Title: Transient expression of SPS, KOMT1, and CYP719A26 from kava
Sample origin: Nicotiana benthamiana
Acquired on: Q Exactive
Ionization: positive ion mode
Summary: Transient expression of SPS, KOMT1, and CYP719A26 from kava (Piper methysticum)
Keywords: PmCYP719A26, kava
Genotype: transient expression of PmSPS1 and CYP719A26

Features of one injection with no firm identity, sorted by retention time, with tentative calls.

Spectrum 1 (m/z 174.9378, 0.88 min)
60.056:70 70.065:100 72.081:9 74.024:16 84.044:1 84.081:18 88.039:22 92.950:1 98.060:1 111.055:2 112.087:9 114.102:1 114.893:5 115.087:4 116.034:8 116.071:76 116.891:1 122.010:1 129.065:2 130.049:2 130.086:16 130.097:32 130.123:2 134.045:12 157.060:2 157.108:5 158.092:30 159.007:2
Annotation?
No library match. No formula scored well.

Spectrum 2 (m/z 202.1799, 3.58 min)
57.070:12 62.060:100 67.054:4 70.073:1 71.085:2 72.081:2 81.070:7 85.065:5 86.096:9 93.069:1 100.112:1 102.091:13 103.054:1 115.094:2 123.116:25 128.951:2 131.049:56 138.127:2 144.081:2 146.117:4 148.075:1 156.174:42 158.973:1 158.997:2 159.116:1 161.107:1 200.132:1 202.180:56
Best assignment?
Likely 4-Hydroxy-1-(2-hydroxyethyl)-2,2,6,6-tetramethylpiperidine, CC1(C)CC(O)CC(C)(C)N1CCO (C11H23NO2, [M+H]+).
Peak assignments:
- 57.070: C4H9+
- 62.060: C2H8NO+
- 81.070: C6H9+
- 85.065: C5H9O+
- 86.096: C5H12N+
- 102.091: C5H12NO+
- 123.116: C9H15+ loss of C2H9NO2
- 156.174: C10H22N+ loss of CH2O2
- 202.180: C11H24NO2+ precursor
Structure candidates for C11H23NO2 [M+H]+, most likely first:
- 0.80 4-Hydroxy-1-(2-hydroxyethyl)-2,2,6,6-tetramethylpiperidine, CC1(C)CC(O)CC(C)(C)N1CCO
- 0.20 something else

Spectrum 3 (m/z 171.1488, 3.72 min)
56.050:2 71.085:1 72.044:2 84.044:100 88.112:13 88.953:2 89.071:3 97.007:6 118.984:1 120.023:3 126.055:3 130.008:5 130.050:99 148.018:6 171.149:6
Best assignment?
C9H19N2O+; most likely C9H18N2O as [M+H]+. No structure assigned. This scan alone may not settle the call.
Peak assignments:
- 84.044: C4H6NO+ loss of C5H13N
- 88.112: C5H14N+ loss of C4H5NO
- 171.149: C9H19N2O+ precursor

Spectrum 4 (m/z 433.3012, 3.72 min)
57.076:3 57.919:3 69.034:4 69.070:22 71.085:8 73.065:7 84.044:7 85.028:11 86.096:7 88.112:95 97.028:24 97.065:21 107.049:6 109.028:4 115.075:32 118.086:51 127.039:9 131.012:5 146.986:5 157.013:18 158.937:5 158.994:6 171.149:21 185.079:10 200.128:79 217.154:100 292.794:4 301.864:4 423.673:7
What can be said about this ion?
C20H41N4O6+; most likely C10H20N2O3 as [2M+H]+. No structure assigned. Likely class: Carboxylic acids and derivatives. Another ion of the same compound would help confirm this.
Peak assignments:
- 69.034: C4H5O+
- 69.070: C5H9+
- 71.085: C5H11+
- 73.065: C4H9O+
- 84.044: C4H6NO+
- 85.028: C4H5O2+
- 86.096: C5H12N+
- 88.112: C5H14N+
- 97.028: C5H5O2+
- 97.065: C6H9O+
- 107.049: C7H7O+
- 109.028: C6H5O2+
- 115.075: C6H11O2+
- 118.086: C5H12NO2+
- 127.039: C6H7O3+
- 157.013: C6H5O5+
- 171.149: C9H19N2O+
- 200.128: C10H18NO3+
- 217.154: C10H21N2O3+

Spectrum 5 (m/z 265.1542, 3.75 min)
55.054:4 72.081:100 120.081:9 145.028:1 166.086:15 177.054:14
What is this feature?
Likely Valylphenylalanine, CC(C)C(N)C(=O)NC(Cc1ccccc1)C(=O)O or a close isomer (C14H20N2O3, [M+H]+). Likely class: Carboxylic acids and derivatives.
Peak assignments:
- 55.054: C4H7+
- 72.081: C4H10N+
- 120.081: C8H10N+
- 166.086: C9H12NO2+ loss of C5H9NO
- 177.054: C10H9O3+ loss of C4H12N2
Structure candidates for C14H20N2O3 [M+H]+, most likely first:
- 0.76 Valylphenylalanine, CC(C)C(N)C(=O)NC(Cc1ccccc1)C(=O)O
- 0.24 something else

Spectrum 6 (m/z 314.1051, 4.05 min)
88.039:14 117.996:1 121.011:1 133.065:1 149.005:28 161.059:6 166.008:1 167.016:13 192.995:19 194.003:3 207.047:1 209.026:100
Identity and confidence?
C14H20NO5S+; most likely C14H19NO5S as [M+H]+. No structure assigned.
Peak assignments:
- 88.039: C3H6NO2+
- 149.005: C8H5OS+
- 161.059: C10H9O2+
- 167.016: C8H7O2S+
- 209.026: C10H9O3S+
Structure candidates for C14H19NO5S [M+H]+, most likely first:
- 0.11 S-sinapyl-cysteine, COc1cc(C=CCSCC(N)C(=O)O)cc(OC)c1O
- 0.89 something else

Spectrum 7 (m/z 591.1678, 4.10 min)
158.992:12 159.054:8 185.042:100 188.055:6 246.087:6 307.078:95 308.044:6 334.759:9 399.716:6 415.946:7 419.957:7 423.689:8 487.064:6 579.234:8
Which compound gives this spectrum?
Ion formula probably C26H32NaO14+. Another ion of the same compound would help confirm this.
Peak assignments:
- 158.992: C5H3O6+
- 185.042: C6H10NaO5+
- 307.078: C13H16NaO7+

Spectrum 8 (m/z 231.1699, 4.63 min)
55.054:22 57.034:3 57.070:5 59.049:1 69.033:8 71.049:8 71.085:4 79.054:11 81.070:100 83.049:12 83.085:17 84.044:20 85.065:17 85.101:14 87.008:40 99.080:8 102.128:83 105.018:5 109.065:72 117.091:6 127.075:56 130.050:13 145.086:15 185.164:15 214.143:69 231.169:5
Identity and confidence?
Tentatively 2-amino-5-(hexylamino)-5-oxopentanoic acid, CCCCCCNC(=O)CCC(N)C(=O)O (C11H22N2O3, [M+H]+). Likely class: Carboxylic acids and derivatives.
Peak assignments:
- 55.054: C4H7+
- 57.070: C4H9+
- 69.033: C4H5O+
- 71.049: C4H7O+
- 71.085: C5H11+
- 79.054: C6H7+
- 81.070: C6H9+
- 83.049: C5H7O+
- 83.085: C6H11+
- 84.044: C4H6NO+
- 85.065: C5H9O+
- 85.101: C6H13+
- 87.008: C3H3O3+
- 99.080: C6H11O+
- 102.128: C6H16N+
- 109.065: C7H9O+
- 117.091: C6H13O2+
- 127.075: C7H11O2+
- 130.050: C5H8NO3+
- 145.086: C7H13O3+ loss of C4H10N2
- 185.164: C10H21N2O+ loss of CH2O2
- 214.143: C11H20NO3+ loss of NH3
- 231.169: C11H23N2O3+ precursor
Structure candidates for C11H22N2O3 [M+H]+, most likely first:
- 0.61 2-amino-5-(hexylamino)-5-oxopentanoic acid, CCCCCCNC(=O)CCC(N)C(=O)O
- 0.39 something else

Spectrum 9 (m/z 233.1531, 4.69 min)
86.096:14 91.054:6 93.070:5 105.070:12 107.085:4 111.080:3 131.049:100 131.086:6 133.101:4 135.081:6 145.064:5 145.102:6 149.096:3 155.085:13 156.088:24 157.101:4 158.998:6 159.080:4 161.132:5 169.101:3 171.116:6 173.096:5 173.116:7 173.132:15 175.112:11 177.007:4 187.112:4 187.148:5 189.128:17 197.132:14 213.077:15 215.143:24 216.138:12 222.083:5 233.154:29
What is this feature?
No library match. No formula scored well. Precursor loses H2O to 215.143, 2 H2O to 197.132, C2H4O2 to 173.132. Small ions: 173.132 C13H17+, 161.132 C12H17+, 131.086 C10H11+, 105.070 C8H9+, 91.054 C7H7+, 86.096 C5H12N+.

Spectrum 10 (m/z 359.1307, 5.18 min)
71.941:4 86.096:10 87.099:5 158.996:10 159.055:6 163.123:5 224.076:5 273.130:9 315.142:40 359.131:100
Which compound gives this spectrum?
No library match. No formula scored well. Precursor loses CO2 to 315.142, C3H2O3 to 273.130. Small ions: 86.096 C5H12N+. Often a marker: 86.096 (leucine or isoleucine immonium); isomers are possible.

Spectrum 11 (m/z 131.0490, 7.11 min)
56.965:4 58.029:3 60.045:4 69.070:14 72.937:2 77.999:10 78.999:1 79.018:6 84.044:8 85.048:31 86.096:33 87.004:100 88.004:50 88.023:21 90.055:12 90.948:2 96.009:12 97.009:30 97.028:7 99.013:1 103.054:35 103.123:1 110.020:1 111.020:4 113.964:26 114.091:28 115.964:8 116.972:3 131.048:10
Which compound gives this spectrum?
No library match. No formula scored well. Precursor loses CO to 103.054. Small ions: 103.054 C8H7+, 79.018 C5H3O+, 69.070 C5H9+.

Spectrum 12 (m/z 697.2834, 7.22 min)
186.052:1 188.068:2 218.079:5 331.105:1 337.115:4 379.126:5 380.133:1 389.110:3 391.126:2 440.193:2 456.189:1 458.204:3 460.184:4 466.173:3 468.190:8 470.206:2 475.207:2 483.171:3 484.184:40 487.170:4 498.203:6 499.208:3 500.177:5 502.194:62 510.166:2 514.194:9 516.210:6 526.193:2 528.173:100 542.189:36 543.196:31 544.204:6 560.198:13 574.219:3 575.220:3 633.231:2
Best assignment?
C36H42N4NaO9+; most likely C36H42N4O9 as [M+Na]+. No structure assigned. Likely class: Tetrapyrroles and derivatives. This scan alone may not settle the call.
Peak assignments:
- 218.079: C10H13NNaO3+
- 337.115: C17H18N2NaO4+
- 379.126: C19H20N2NaO5+
- 468.190: C28H26N3O4+
- 484.184: C26H27N3NaO5+
- 487.170: C24H27N2O9+
- 500.177: C26H27N3NaO6+
- 502.194: C26H29N3NaO6+
- 514.194: C27H29N3NaO6+
- 516.210: C27H31N3NaO6+
- 528.173: C27H27N3NaO7+
- 542.189: C28H29N3NaO7+
- 543.196: C28H30N3NaO7+•
- 544.204: C28H31N3NaO7+
- 560.198: C28H31N3NaO8+

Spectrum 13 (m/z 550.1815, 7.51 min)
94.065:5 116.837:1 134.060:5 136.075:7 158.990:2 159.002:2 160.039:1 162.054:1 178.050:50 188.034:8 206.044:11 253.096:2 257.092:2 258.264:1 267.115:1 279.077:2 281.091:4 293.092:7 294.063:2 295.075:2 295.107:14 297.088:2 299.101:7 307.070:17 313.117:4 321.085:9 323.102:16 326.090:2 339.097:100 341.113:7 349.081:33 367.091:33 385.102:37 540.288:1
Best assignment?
C28H28N3O9+; most likely C28H27N3O9 as [M+H]+. No structure assigned.
Peak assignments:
- 94.065: C6H8N+
- 134.060: C8H8NO+
- 136.075: C8H10NO+
- 178.050: C9H8NO3+
- 188.034: C10H6NO3+
- 206.044: C10H8NO4+
- 281.091: C16H13N2O3+
- 293.092: C17H13N2O3+
- 295.107: C17H15N2O3+
- 307.070: C17H11N2O4+
- 313.117: C17H17N2O4+
- 323.102: C18H15N2O4+
- 339.097: C18H15N2O5+
- 341.113: C18H17N2O5+
- 349.081: C19H13N2O5+
- 367.091: C19H15N2O6+
- 385.102: C19H17N2O7+

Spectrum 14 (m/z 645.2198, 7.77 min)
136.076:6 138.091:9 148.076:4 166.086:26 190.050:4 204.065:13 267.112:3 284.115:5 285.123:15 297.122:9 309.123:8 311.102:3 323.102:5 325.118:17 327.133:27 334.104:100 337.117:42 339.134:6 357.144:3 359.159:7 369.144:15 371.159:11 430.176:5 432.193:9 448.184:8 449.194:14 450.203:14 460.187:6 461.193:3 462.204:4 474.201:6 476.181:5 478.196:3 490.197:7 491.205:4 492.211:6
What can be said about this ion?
Ion formula probably C36H34N2NaO8+. Another ion of the same compound would help confirm this.
Peak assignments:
- 136.076: C8H10NO+
- 138.091: C8H12NO+
- 166.086: C9H12NO2+
- 204.065: C11H10NO3+
- 285.123: C16H17N2O3+
- 297.122: C17H17N2O3+
- 309.123: C18H17N2O3+
- 323.102: C18H15N2O4+
- 325.118: C18H17N2O4+
- 327.133: C18H19N2O4+
- 334.104: C18H17NNaO4+
- 337.117: C19H17N2O4+
- 339.134: C19H19N2O4+
- 359.159: C19H23N2O5+
- 369.144: C20H21N2O5+
- 371.159: C20H23N2O5+
- 432.193: C28H27NNaO2+
- 449.194: C27H29O6+
- 450.203: C28H29NNaO3+
- 460.187: C29H27NNaO3+
- 462.204: C29H29NNaO3+
- 490.197: C30H29NNaO4+
- 491.205: C29H31O7+

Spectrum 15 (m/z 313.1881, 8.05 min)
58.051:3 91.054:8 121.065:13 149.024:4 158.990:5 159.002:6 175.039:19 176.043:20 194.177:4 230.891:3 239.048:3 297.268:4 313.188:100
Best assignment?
The ion is C17H26N2NaO2+. Another ion of the same compound would help confirm this.

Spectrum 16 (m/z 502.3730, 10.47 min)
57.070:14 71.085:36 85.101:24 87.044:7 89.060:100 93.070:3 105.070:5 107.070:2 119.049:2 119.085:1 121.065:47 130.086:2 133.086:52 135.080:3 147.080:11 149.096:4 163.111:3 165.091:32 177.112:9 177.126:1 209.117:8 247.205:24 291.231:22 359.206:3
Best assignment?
Tentatively CCCCCCCCCc1ccc(OCCOCCOCCOCCOCCOCCO)cc1 or a related isomer (C27H48O7, [M+NH4]+). Likely class: Benzene and substituted derivatives.
Peak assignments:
- 57.070: C4H9+
- 71.085: C5H11+
- 85.101: C6H13+
- 87.044: C4H7O2+
- 105.070: C8H9+
- 121.065: C8H9O+
- 147.080: C10H11O+
- 149.096: C10H13O+
- 165.091: C10H13O2+
- 209.117: C12H17O3+
- 247.205: C17H27O+
Structure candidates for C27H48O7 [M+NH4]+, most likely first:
- 0.21 CCCCCCC(C)(C)c1ccc(OCCOCCOCCOCCOCCOCCO)cc1
- 0.14 CCCCCCCCCc1ccc(OCCOCCOCCOCCOCCOCCO)cc1
- 0.65 something else

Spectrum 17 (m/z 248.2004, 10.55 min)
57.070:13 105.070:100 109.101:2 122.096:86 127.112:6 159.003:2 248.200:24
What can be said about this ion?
Tentatively N-(2-phenylethyl)octanamide, CCCCCCCC(=O)NCCc1ccccc1 (C16H25NO, [M+H]+). Likely class: Fatty Acyls.
Peak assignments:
- 57.070: C4H9+
- 105.070: C8H9+
- 122.096: C8H12N+
- 127.112: C8H15O+
- 248.200: C16H26NO+ precursor
Structure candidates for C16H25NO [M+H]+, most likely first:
- 0.57 N-(2-phenylethyl)octanamide, CCCCCCCC(=O)NCCc1ccccc1
- 0.43 something else

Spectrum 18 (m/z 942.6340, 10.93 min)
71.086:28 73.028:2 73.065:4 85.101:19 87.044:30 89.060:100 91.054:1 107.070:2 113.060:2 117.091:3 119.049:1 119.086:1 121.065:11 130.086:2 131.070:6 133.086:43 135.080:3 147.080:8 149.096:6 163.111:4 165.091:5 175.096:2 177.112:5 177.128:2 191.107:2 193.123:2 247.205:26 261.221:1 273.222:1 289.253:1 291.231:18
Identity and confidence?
Tentatively CCCCCCCCCc1ccc(OCCOCCOCCOCCOCCOCCOCCOCCOCCOCCOCCOCCOCCOCCOCCOCCO)cc1 or a related isomer (C47H88O17, [M+NH4]+).
Peak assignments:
- 71.086: C5H11+
- 85.101: C6H13+
- 87.044: C4H7O2+
- 89.060: C4H9O2+
- 121.065: C8H9O+
- 131.070: C6H11O3+
- 133.086: C6H13O3+
- 147.080: C10H11O+
- 149.096: C10H13O+
- 165.091: C10H13O2+
- 177.112: C8H17O4+
- 247.205: C17H27O+
- 291.231: C19H31O2+
Structure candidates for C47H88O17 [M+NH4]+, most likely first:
- 0.37 CCCCCCCCCc1ccc(OCCOCCOCCOCCOCCOCCOCCOCCOCCOCCOCCOCCOCCOCCOCCOCCO)cc1
- 0.07 CCCCCCC(C)(C)c1ccc(OCCOCCOCCOCCOCCOCCOCCOCCOCCOCCOCCOCCOCCOCCOCCOCCO)cc1
- 0.06 CCCCCC(C)(CC)c1ccc(OCCOCCOCCOCCOCCOCCOCCOCCOCCOCCOCCOCCOCCOCCOCCOCCO)cc1
- 0.06 CCCC(C)(CC(C)C)c1ccc(OCCOCCOCCOCCOCCOCCOCCOCCOCCOCCOCCOCCOCCOCCOCCOCCO)cc1
- 0.44 something else
